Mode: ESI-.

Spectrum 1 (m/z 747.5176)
53.0403 : 6.6 "C4H5-"; 68.9494 : 7.7; 92.0962 : 7.1; 106.9592 : 6.2; 115.0708 : 6.4; 152.9951 : 10.9 "C3H6O5P-"; 171.0052 : 8.7 "C3H8O6P-"; 195.0029 : 7.6; 236.9548 : 6.3; 253.2168 : 99.9 "C16H29O2-";
254.2203 : 65.5; 255.2351 : 31.1; 281.2482 : 100.0 "C18H33O2-"; 282.2518 : 30.5; 283.2641 : 19.8 "C18H35O2-"; 435.2729 : 7.6; 440.9223 : 7.9; 747.5125 : 93.3 "C40H76O10P- precursor"
Annotation: Tentative composition C40H76O10P-. This spectrum alone may not be enough to confirm it. (p = 0.71) The spectrum may be mixed. RT = 63 s Energy setting: 35.

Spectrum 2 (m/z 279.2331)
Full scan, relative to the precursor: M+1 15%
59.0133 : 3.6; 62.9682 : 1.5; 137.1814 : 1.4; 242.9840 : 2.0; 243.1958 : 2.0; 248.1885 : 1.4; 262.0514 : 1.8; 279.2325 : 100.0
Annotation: Tentative composition C18H31O2-. RT = 65 s Energy setting: 35.

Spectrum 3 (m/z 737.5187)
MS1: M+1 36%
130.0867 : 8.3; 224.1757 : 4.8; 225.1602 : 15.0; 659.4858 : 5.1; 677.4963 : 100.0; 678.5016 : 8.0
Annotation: Losses from the precursor: C2H4O2 to 677.4963. RT = 84 s Energy setting: 35.

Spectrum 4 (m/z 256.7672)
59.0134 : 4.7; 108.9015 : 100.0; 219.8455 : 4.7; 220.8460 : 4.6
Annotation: Likely inorganic or metal-containing ion. This scan alone may not settle the call. (p = 0.78). RT = 99 s Energy setting: 35.

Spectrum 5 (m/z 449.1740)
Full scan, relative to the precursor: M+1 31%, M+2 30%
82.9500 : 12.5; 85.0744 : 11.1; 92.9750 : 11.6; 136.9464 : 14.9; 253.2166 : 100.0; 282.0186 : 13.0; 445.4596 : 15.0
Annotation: Tentative composition C24H30ClO6-. RT = 130 s Energy setting: 35.

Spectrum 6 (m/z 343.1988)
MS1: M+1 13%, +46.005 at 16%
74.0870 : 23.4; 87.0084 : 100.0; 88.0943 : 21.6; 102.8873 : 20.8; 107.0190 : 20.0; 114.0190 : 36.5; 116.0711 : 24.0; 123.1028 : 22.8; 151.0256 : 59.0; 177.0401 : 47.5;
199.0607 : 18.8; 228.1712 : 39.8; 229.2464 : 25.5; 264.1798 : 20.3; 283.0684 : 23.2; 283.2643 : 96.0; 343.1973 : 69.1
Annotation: No annotation. RT = 182 s Energy setting: 35.

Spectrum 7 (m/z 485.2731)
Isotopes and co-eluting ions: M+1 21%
62.0315 : 4.4; 88.0399 : 14.3 "C3H6NO2-"; 108.9015 : 13.0; 110.8986 : 4.9; 129.1023 : 5.0 "C6H13N2O-"; 146.8475 : 4.3; 149.9793 : 4.6; 149.9974 : 6.5; 159.0771 : 6.6 "C6H11N2O3-"; 172.1087 : 11.0 "C7H14N3O2-";
231.1212 : 4.3; 267.1823 : 8.1 "C13H23N4O2-"; 285.1924 : 17.4 "C13H25N4O3-"; 299.1736 : 4.8 "C15H25NO5-•"; 456.5154 : 4.8; 485.2719 : 100.0 "C21H37N6O7- precursor"
Annotation: Likely formula C21H38N6O7 ([M-H]-, ion C21H37N6O7-). This scan alone may not settle the call. (p = 0.83). RT = 182 s Energy setting: 35.

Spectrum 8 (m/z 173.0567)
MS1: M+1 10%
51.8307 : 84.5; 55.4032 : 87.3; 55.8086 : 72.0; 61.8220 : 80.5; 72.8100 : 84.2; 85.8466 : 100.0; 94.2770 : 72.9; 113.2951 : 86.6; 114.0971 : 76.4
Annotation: Composition C6H9N2O4-; not identified further. This scan alone may not settle the call. Some main peaks are unassigned, so the spectrum may be mixed. RT = 191 s Energy setting: 35.

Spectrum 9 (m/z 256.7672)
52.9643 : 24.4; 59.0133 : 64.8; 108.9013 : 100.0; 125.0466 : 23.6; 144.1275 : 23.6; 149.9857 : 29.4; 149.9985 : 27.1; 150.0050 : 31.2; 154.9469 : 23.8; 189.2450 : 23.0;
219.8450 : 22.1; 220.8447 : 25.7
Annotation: Likely inorganic or metal-containing ion. This scan alone may not settle the call. (p = 0.78) The spectrum may be mixed. RT = 193 s Energy setting: 35.

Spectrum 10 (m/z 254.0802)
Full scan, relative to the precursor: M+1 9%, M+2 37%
59.0135 : 75.0 "C2H3O2-"; 71.0499 : 17.2 "C4H7O-"; 88.0400 : 100.0 "C3H6NO2-"; 130.0938 : 9.5; 136.0305 : 7.8; 146.0817 : 35.6 "C6H12NO3-"; 187.8683 : 7.7; 218.1031 : 63.3 "C9H16NO5-"; 242.0605 : 8.0
Annotation: [M+Cl]- of C9H17NO5; best candidate, uncertain: pantothenic acid, CC(C)(CO)C(O)C(=O)NCCC(=O)O. (p = 0.60). RT = 203 s Energy setting: 35.
Ranked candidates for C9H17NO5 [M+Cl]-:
  pantothenic acid, CC(C)(CO)C(O)C(=O)NCCC(=O)O: 0.60
  CC(=O)OCC(C)(C)C(O)C(=O)NCO (in silico): 0.03
  something else: 0.37

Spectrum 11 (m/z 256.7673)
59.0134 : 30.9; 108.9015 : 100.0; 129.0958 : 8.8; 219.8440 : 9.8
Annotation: Likely inorganic or metal-containing ion. (p = 0.80) The spectrum may be mixed. RT = 230 s Energy setting: 35.

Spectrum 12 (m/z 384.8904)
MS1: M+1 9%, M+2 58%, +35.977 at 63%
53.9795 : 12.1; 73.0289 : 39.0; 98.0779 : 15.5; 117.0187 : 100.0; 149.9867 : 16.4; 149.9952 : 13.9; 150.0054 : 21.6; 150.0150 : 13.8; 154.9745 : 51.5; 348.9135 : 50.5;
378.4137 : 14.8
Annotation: Losses from the precursor: HCl to 348.9135. RT = 251 s Energy setting: 35.

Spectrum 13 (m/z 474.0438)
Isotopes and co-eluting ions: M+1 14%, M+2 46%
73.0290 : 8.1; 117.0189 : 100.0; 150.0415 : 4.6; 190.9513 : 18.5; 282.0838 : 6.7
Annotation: Unassigned. RT = 292 s Energy setting: 35.

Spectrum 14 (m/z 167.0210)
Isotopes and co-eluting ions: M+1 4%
69.0090 : 17.8 "C2HN2O-"; 69.9570 : 16.6; 96.0199 : 26.5 "C3H2N3O-"; 102.9159 : 13.2; 124.0149 : 100.0 "C4H2N3O2-"; 149.9907 : 18.7; 150.0047 : 20.6; 150.0110 : 17.9; 167.0203 : 79.5 "C5H3N4O3- precursor"
Annotation: [M-H]- of C5H4N4O3; a weak lead is Uric acid, O=c1[nH]c(=O)c2[nH]c(O)nc2[nH]1 or something close to it. This scan alone may not settle the call. (p = 0.59). RT = 317 s Energy setting: 35.
Ranked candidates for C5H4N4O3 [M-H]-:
  Uric acid, O=c1[nH]c(=O)c2[nH]c(O)nc2[nH]1: 0.44
  something else: 0.56

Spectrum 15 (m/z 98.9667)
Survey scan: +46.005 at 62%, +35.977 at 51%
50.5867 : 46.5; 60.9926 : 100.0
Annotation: Tentative composition CH2ClO3-. What was isolated is the M+2 isotope of that ion. (p = 0.52). RT = 356 s Energy setting: 35.

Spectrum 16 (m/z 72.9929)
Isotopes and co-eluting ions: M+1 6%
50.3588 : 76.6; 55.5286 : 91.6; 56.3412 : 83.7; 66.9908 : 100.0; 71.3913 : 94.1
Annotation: Tentative composition C2HO3-. Another ion of the same compound would help confirm this. Some main peaks are unassigned, so the spectrum may be mixed. RT = 359 s Energy setting: 35.

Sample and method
Organism: Vibrio cholerae
MS platform: Thermo Fusion Orbitrap
Strain: N16961 background
Method: hilic neg
Material: bacterial cells
Sample: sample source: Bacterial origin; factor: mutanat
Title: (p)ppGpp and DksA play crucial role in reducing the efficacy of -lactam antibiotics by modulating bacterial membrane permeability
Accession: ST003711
